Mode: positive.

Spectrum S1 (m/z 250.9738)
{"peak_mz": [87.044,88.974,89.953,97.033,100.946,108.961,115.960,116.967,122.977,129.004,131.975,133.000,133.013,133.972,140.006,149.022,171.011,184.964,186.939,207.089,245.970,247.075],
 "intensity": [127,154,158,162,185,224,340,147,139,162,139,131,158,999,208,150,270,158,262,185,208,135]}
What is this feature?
No confident match or formula. RT 409 s.

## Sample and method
Organisms in the study include: Mus musculus, Trypanosoma cruzi
Instrument: maXis
Preparation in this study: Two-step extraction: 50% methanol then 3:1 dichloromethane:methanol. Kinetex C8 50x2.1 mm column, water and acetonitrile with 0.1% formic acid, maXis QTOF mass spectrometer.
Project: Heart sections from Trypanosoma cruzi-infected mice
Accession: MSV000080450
